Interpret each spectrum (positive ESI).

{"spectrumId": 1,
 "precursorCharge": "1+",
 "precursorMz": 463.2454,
 "ions": [[79.0545,8,"C6H7+"],[81.0701,32,"C6H9+"],[83.0856,7,"C6H11+"],[91.0543,8,"C7H7+"],[93.0700,15,"C7H9+"],[95.0493,4,"C6H7O+"],[95.0857,34,"C7H11+"],[97.0649,5,"C6H9O+"],[97.1012,4],[98.9843,23,"H4O4P+"],[105.0703,8,"C8H9+"],[107.0857,11,"C8H11+"],[109.0648,3],[109.1013,21,"C8H13+"],[119.0857,10,"C9H11+"],[121.1013,14,"C9H13+"],[123.0802,5,"C8H11O+"],[123.1169,11,"C9H15+"],[125.0961,3],[133.1013,12,"C10H13+"],[135.1170,12,"C10H15+"],[136.9998,5,"C3H6O4P+"],[137.1325,3],[147.1167,7,"C11H15+"],[149.1326,5,"C11H17+"],[155.0105,68,"C3H8O5P+"],[157.1014,3],[159.1168,3],[161.1328,6,"C12H17+"],[175.1488,4],[211.0371,4,"C6H12O6P+"],[217.1954,10,"C16H25+"],[229.0464,5],[235.2056,12,"C16H27O+"],[309.2426,100,"C19H33O3+"],[445.2351,13,"C22H38O7P+ loss of H2O"]]}
ID: Best ion formula, uncertain: C22H40O8P+. (p = 0.56). Eluted at 9.8 min.

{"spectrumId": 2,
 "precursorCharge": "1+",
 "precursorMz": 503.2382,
 "ions": [[79.0545,4],[81.0702,7,"C6H9+"],[83.0494,1],[83.0857,4],[91.0541,5,"C7H7+"],[91.8907,2],[93.0699,5,"C7H9+"],[95.0495,2],[95.0857,8,"C7H11+"],[97.0648,3],[97.1015,2],[101.0594,1],[105.0702,3],[107.0860,2],[109.1011,6,"C8H13+"],[119.0855,3],[121.0647,2],[121.1012,4],[123.0806,2],[129.0547,1],[133.1009,3],[135.0801,2],[135.1171,3],[137.0592,2],[137.0964,3],[139.0749,1],[145.1013,2],[147.1170,2],[149.0959,2],[151.0758,2],[163.1120,2],[176.9922,4,"C3H7NaO5P+"],[195.0031,100,"C3H9NaO6P+"],[235.1340,1],[309.2426,28,"C19H33O3+"],[387.2143,2]]}
ID: Likely the lipid LPG 16:2 (C22H41O9P, [M+Na]+). (p = 0.88). Eluted at 9.8 min.

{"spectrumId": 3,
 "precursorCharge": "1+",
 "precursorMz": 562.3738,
 "ions": [[79.0544,3],[81.0701,4],[86.0966,4],[91.0542,4,"C7H7+"],[91.8938,2],[93.0700,6,"C7H9+"],[95.0493,3],[95.0855,3],[104.1071,100,"C5H14NO+"],[105.0700,3],[107.0855,5,"C8H11+"],[109.0646,4,"C7H9O+"],[109.1012,4,"C8H13+"],[111.0443,3],[119.0855,4],[121.0647,3],[121.1014,4],[130.0493,2],[131.0853,2],[132.1021,16,"C6H14NO2+"],[133.1013,4],[135.0807,3],[143.0856,3],[144.0660,4],[145.1017,4],[147.0796,2],[149.0963,4,"C10H13O+"],[157.1019,3],[159.0807,3],[161.0964,3],[184.0742,3],[190.0716,3],[255.1747,2],[327.1943,2],[509.2486,2],[562.3740,78,"C32H52NO7+ (precursor)"]]}
ID: Tentatively LDGCC 22:6, CCC=CCC=CCC=CCC=CCC=CCC=CCCC(=O)OCC(O)COC(OCC[N+](C)(C)C)C(=O)[O-] or a related isomer (C32H51NO7, [M+H]+). (p = 0.63). Eluted at 9.8 min.
Structure candidates for C32H51NO7 [M+H]+, most likely first: 0.63 LDGCC 22:6, CCC=CCC=CCC=CCC=CCC=CCC=CCCC(=O)OCC(O)COC(OCC[N+](C)(C)C)C(=O)[O-] | 0.03 CCC=CCC=CCC=CCC=CCC=CCC=CCCC(=O)OC(CO)COC(OCC[N+](C)(C)C)C(=O)[O-] (in silico) | 0.34 other

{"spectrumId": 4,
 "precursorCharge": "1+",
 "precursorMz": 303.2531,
 "ions": [[79.0546,13,"C6H7+"],[81.0701,60,"C6H9+"],[83.0857,25,"C6H11+"],[85.1013,46,"C6H13+"],[91.0545,13,"C7H7+"],[93.0700,24,"C7H9+"],[95.0857,100,"C7H11+"],[97.1013,27,"C7H13+"],[105.0701,15,"C8H9+"],[107.0857,21,"C8H11+"],[109.1013,56,"C8H13+"],[111.1167,18,"C8H15+"],[119.0858,22,"C9H11+"],[121.1010,18,"C9H13+"],[123.0802,17,"C8H11O+"],[123.1171,29,"C9H15+"],[133.1014,23,"C10H13+"],[145.1014,17,"C11H13+"],[147.1168,14,"C11H15+"],[149.0601,25],[151.0752,14],[159.1172,20,"C12H15+"],[171.1170,16],[173.0967,16],[183.1173,13],[198.0314,16],[201.1273,16],[211.2060,29,"C14H27O+ loss of C3H8O3"],[217.1956,28,"C16H25+ loss of CH10O4"],[229.2162,14,"C14H29O2+ loss of C3H6O2"],[235.2060,18,"C16H27O+ loss of CH8O3"],[243.1384,23],[257.1898,18],[271.1696,13],[285.1852,23],[285.2433,87,"C17H33O3+ loss of H2O"]]}
ID: A weak lead: MG 14:0, C17H34O4, [M+H]+. (p = 0.61). Eluted at 9.8 min.

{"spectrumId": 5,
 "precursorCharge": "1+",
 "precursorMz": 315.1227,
 "ions": [[79.0544,2],[81.0701,2],[83.0494,2],[91.0543,3],[93.0699,2],[95.0492,2],[95.0857,3],[105.0336,18,"C7H5O+ benzoyl"],[105.0700,2],[107.0855,2],[109.0651,2],[109.1012,1],[117.0700,1],[119.0857,2],[121.1015,2],[129.0702,1],[131.0857,3],[133.1013,8,"C10H13+"],[135.0807,3],[137.0963,2],[143.0854,1],[145.1015,1],[147.0802,2],[149.0599,100,"C9H9O2+ (*CCOC(=O)c1ccccc1)"],[149.0950,2],[157.1013,1],[159.0805,1],[159.1177,1],[161.0962,1],[169.1012,1],[171.1173,2],[181.1010,1],[182.1181,1],[213.1282,1],[279.1740,1],[297.1837,2]]}
ID: [M+H]+ of C18H18O5, probably Diethylene glycol dibenzoate, O=C(OCCOCCOC(=O)c1ccccc1)c1ccccc1. Likely class: Benzene and substituted derivatives. (p = 0.84). Eluted at 9.9 min.
Structure candidates for C18H18O5 [M+H]+, most likely first: 0.84 Diethylene glycol dibenzoate, O=C(OCCOCCOC(=O)c1ccccc1)c1ccccc1 | 0.16 other

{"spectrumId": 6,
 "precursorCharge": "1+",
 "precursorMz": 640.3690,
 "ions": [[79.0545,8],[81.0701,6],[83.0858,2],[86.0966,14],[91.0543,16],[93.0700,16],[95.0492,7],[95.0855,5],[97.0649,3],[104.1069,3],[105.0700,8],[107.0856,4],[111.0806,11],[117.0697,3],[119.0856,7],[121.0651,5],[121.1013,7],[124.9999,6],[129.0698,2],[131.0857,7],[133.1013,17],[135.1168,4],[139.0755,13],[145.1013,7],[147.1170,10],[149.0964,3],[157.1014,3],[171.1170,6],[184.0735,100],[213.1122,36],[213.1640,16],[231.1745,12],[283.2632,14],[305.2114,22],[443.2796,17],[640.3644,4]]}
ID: Candidate ion formulas, none certain: C33H54NO11+ (score 0.74, explains 100%). Under C33H54NO11+: assigned ions: 443.2796 C27H39O5+, 305.2114 C19H29O3+, 283.2632 C18H35O2+, 231.1745 C16H23O+, 213.1640 C16H21+, 213.1122 C11H17O4+, 171.1170 C13H15+, 147.1170 C11H15+, 145.1013 C11H13+, 139.0755 C8H11O2+, 133.1013 C10H13+, 131.0857 C10H11+, 121.1013 C9H13+, 121.0651 C8H9O+, 119.0856 C9H11+, 111.0806 C7H11O+, 107.0856 C8H11+, 105.0700 C8H9+, 95.0855 C7H11+, 95.0492 C6H7O+, 93.0700 C7H9+, 91.0543 C7H7+, 81.0701 C6H9+, 79.0545 C6H7+. Eluted at 9.9 min.

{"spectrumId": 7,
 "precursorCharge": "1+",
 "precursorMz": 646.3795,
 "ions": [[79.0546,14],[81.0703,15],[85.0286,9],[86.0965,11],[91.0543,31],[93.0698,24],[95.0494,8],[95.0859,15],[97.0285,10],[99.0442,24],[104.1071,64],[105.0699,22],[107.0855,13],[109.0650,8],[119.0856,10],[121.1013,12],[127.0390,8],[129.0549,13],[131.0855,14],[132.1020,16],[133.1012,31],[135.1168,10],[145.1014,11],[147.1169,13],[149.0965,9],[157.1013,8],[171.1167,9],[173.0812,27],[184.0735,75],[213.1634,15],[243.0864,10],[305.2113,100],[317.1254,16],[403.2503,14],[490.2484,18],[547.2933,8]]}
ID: Fragments with one fitting formula: 173.0812 C8H13O4+, 171.1167 C13H15+, 157.1013 C12H13+, 149.0965 C10H13O+, 147.1169 C11H15+, 145.1014 C11H13+, 135.1168 C10H15+, 133.1012 C10H13+, 132.1020 C6H14NO2+, 131.0855 C10H11+, 129.0549 C6H9O3+, 127.0390 C6H7O3+, 121.1013 C9H13+, 119.0856 C9H11+, 109.0650 C7H9O+, 107.0855 C8H11+, 105.0699 C8H9+, 104.1071 C5H14NO+, 99.0442 C5H7O2+, 97.0285 C5H5O2+, 95.0859 C7H11+, 95.0494 C6H7O+, 93.0698 C7H9+, 91.0543 C7H7+, 86.0965 C5H12N+, 85.0286 C4H5O2+, 81.0703 C6H9+, 79.0546 C6H7+. Possible markers: 104.1071 (choline), 91.0543 (benzyl or tropylium). Eluted at 9.9 min.

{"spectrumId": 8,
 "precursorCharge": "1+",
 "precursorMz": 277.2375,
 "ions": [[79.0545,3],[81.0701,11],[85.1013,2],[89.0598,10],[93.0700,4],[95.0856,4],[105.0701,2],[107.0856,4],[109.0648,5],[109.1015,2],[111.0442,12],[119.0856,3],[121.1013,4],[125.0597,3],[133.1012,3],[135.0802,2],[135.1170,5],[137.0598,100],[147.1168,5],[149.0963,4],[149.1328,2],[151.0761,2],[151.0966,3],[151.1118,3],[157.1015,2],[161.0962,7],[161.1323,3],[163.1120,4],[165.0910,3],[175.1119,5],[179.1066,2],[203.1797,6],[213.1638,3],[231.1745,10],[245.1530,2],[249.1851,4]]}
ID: Ion C15H33O4+, likely [M+H]+ of C15H32O4; structure open. Eluted at 9.9 min.

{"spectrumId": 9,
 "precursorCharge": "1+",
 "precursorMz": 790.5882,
 "ions": [[81.0700,2],[86.0966,2],[87.0441,3],[97.0649,4],[99.0805,6,"C6H11O+"],[101.0962,6,"C6H13O+"],[115.0755,22,"C6H11O2+"],[117.0911,100,"C6H13O2+"],[125.0000,1],[157.1225,2],[159.1383,2],[173.1173,1],[175.1330,38,"C9H19O3+"],[184.0734,18,"C9H12O4+•"],[233.1749,16,"C12H25O4+"],[291.2169,4]]}
ID: [M+NH4]+ of C39H80O14, probably CC(O)COC(C)COC(C)COC(C)COC(C)COC(C)COC(C)COC(C)COC(C)COC(C)COC(C)COC(C)COC(C)CO. Likely class: Organooxygen compounds. (p = 0.76). Eluted at 10.0 min.
Structure candidates for C39H80O14 [M+NH4]+, most likely first: 0.76 CC(O)COC(C)COC(C)COC(C)COC(C)COC(C)COC(C)COC(C)COC(C)COC(C)COC(C)COC(C)COC(C)CO | 0.24 other

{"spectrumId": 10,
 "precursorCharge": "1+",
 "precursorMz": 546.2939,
 "ions": [[75.0443,1],[81.0700,8,"C6H9+"],[83.0857,3],[85.1013,7,"C6H13+"],[95.0856,16,"C7H11+"],[97.1012,6,"C7H13+"],[109.0284,1],[109.1012,10,"C8H13+"],[111.1168,5,"C8H15+"],[123.1168,6,"C9H15+"],[127.0390,2],[137.1325,4],[184.0733,5],[191.0009,2],[193.1951,2],[211.2057,24,"C14H27O+"],[229.2163,6,"C14H29O2+"],[285.2425,100,"C17H33O3+"],[303.2529,13,"C17H35O4+"],[511.2569,2]]}
ID: A weak lead: SQMG 14:0, C23H44O11S, [M+NH4]+. (p = 0.67). Eluted at 10.0 min.

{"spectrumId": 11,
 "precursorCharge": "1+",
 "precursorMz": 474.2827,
 "ions": [[81.0700,4,"C6H9+"],[83.0494,2],[83.0857,2],[85.1013,4,"C6H13+"],[89.0597,1],[93.0700,1],[95.0856,8,"C7H11+"],[97.1012,2],[100.1121,3],[103.0753,1],[105.0698,1],[109.1013,5,"C8H13+"],[111.1169,2],[121.1012,1],[123.1166,2],[133.0648,1],[144.1018,4],[175.0156,3],[211.2058,2],[229.2166,3],[236.1493,7,"C10H22NO5+"],[275.0671,2],[285.2426,100,"C17H33O3+"],[313.2734,2],[331.1306,20],[373.1411,8],[387.1927,5],[421.2346,1],[429.2038,9],[444.1033,2],[451.0516,2],[458.1189,3],[459.1268,6]]}
ID: Likely the lipid LPG 14:0 (C20H41O9P, [M+NH4]+). (p = 0.80). Eluted at 10.0 min.

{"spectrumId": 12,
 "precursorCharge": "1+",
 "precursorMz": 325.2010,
 "ions": [[95.0856,1],[107.0858,1],[111.0440,4,"C6H7O2+"],[115.0390,2],[119.0853,1],[125.0599,1],[131.1068,1],[149.0964,1],[153.0548,8,"C8H9O3+"],[163.0386,1],[163.1118,2],[177.0911,1],[181.0496,5,"C9H9O4+"],[181.1221,2],[191.1068,5,"C12H15O2+"],[209.1174,90,"C12H17O3+"],[219.1015,3],[237.1123,100,"C13H17O4+ loss of C5H12O"],[251.1269,2],[269.1385,21,"C14H21O5+ loss of C4H8"],[293.1755,8,"C17H25O4+ loss of CH4O"],[325.2028,5,"C18H29O5+ (precursor)"]]}
ID: Ion C18H29O5+, likely [M+H]+ of C18H28O5; structure open. (p = 0.84). Eluted at 10.0 min.

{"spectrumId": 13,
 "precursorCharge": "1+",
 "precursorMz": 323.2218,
 "ions": [[79.0545,2],[81.0701,3],[83.0858,2],[91.0543,2],[93.0700,7,"C7H9+"],[95.0856,7,"C7H11+"],[97.1013,2],[105.0700,3],[107.0856,6,"C8H11+"],[109.0649,4],[109.1013,10,"C8H13+"],[119.0856,6,"C9H11+"],[121.1013,13,"C9H13+"],[123.0806,2],[133.1012,3],[135.0805,3],[135.1169,2],[137.0962,10,"C9H13O+"],[145.1012,2],[147.1169,2],[149.0963,31,"C10H13O+"],[151.1118,4],[153.1275,6,"C10H17O+"],[155.1068,6,"C9H15O2+"],[163.1119,11,"C11H15O+"],[165.0911,7,"C10H13O2+"],[173.1174,7,"C9H17O3+"],[175.1118,2],[177.1277,2],[180.1145,3],[181.1224,11,"C11H17O2+"],[189.0911,15],[235.1695,2],[273.1851,3],[291.1956,100,"C18H27O3+ loss of CH4O"],[323.2225,8,"C19H31O4+ (precursor)"]]}
ID: A weak lead: FA 18:4;O2 methyl ester, C19H30O4, [M+H]+. (p = 0.55). Eluted at 10.1 min.

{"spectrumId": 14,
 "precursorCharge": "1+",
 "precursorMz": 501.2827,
 "ions": [[98.9842,8,"H4O4P+"],[117.0546,100,"C5H9O3+"],[155.0104,13,"C3H8O5P+"],[173.0210,5,"C3H10O6P+"],[197.0209,4,"C5H10O6P+"],[247.0578,2],[253.0472,7,"C8H14O7P+"],[311.2581,6,"C19H35O3+"],[329.2688,23,"C19H37O4+"]]}
ID: A weak lead: LPG 16:0;O, C22H45O10P, [M+H]+. (p = 0.63). Eluted at 10.1 min.

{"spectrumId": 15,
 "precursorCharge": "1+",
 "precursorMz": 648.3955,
 "ions": [[79.0545,10,"C6H7+"],[81.0336,3],[81.0701,14,"C6H9+"],[91.0544,6,"C7H7+"],[93.0700,20,"C7H9+"],[95.0856,11,"C7H11+"],[97.0285,4,"C5H5O2+"],[99.0441,16,"C5H7O2+"],[104.1070,4],[105.0702,4],[107.0856,10,"C8H11+"],[109.0284,3],[109.1012,5,"C8H13+"],[119.0857,4,"C9H11+"],[121.1013,9,"C9H13+"],[123.1164,4,"C9H15+"],[127.0392,7,"C6H7O3+"],[129.0546,6,"C6H9O3+"],[131.0857,5,"C10H11+"],[133.1011,7,"C10H13+"],[135.1169,20,"C10H15+"],[145.1010,4,"C11H13+"],[147.1167,5,"C11H15+"],[149.1325,7,"C11H17+"],[159.1172,4],[173.0811,24,"C8H13O4+"],[173.1324,5,"C13H17+"],[184.0735,22,"C9H12O4+•"],[215.1797,19,"C16H23+"],[233.1902,12,"C16H25O+"],[243.0864,8,"C11H15O6+"],[307.2270,100,"C19H31O3+"],[317.1234,13,"C14H21O8+"],[405.2639,13],[549.3058,7,"C30H45O9+ loss of C2H13NO3"],[567.3171,3]]}
ID: Ion C32H58NO12+, likely [M+NH4]+ of C32H54O12; structure open. (p = 0.84). Eluted at 10.1 min.

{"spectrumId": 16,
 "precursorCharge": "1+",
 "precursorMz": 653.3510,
 "ions": [[79.0547,4],[80.0548,2],[81.0703,3],[85.0286,3],[87.0443,8,"C4H7O2+"],[89.0599,30,"C4H9O2+"],[91.0544,3],[93.0700,4],[95.0494,2],[97.0285,2],[103.0542,2],[105.0700,100,"C8H9+"],[106.0734,3],[107.0857,2],[117.0913,2],[119.0859,2],[121.0647,6,"C8H9O+"],[121.1010,2],[129.0547,2],[131.0708,2],[131.0855,5,"C10H11+"],[133.0861,19,"C6H13O3+"],[147.0805,5,"C10H11O+"],[149.0965,3],[165.0916,2],[177.1128,6,"C8H17O4+"],[184.0737,12,"C9H12O4+•"],[185.0775,2],[221.1376,2],[225.1273,9,"C16H17O+"],[251.1448,2],[269.1549,2],[373.2152,2],[403.1575,6,"C16H28NaO10+"],[491.2621,14,"C25H40NaO8+"],[653.3510,56,"C32H54NaO12+ (precursor)"]]}
ID: Ion C32H54NaO12+, likely [M+Na]+ of C32H54O12; structure open. Another ion of the same compound would help confirm this. (p = 0.78). Eluted at 10.1 min.

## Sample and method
Source given for the study: Ocean Environmental Samples
MS platform: Q Exactive
Method: Q Exactive
Project: 220420 EcoHABMBARI0421 EnvMetabOrbi
